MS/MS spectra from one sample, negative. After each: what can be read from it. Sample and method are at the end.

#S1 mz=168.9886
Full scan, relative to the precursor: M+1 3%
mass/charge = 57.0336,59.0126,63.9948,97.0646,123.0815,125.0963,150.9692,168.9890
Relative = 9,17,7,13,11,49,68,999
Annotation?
Likely inorganic or metal-containing ion. This scan alone may not settle the call. Retention 754 s. Energy setting: 30.

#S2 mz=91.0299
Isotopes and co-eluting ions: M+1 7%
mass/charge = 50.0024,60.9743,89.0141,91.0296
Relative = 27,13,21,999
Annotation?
Ion formula probably C5H3N2-. This scan alone may not settle the call. Retention 759 s. Energy setting: 30.

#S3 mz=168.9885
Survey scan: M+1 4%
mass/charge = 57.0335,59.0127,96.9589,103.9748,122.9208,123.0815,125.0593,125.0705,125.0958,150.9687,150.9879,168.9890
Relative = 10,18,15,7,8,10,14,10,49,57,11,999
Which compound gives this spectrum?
Likely inorganic or metal-containing ion. This scan alone may not settle the call. Retention 760 s. Energy setting: 30.

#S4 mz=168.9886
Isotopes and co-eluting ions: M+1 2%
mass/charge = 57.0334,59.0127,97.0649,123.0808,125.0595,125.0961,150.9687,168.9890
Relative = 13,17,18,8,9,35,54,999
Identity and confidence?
Likely inorganic or metal-containing ion. This scan alone may not settle the call. Retention 766 s. Energy setting: 30.

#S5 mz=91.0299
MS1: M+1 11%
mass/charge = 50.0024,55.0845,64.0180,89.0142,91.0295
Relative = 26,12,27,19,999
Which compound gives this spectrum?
Ion C5H3N2-, likely [M-H]- of C5H4N2; structure open. Retention 775 s. Energy setting: 30.
Peaks: 91.0295 C5H3N2- precursor; 64.0180 C4H2N- loss of HCN; 50.0024 C3N- loss of C2H3N

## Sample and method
Source: Homo sapiens
MS platform: Thermo Q Exactive Plus Orbitrap
Genotype: wild type
Method: HILIC amide, negative mode, 1,2-13C-glucose labelling
Strain: H441
Treatment: KEAP1 inhibitor
Material: cultured cells
This injection: cell type: WT
Project: NRF2 supports non-small cell lung cancer growth independently of CBP/p300-enhanced glutathione synthesis: Using 1,2-13C-glucose to measure PPP Flux in A549 cells (Part 3 of 3)
Accession: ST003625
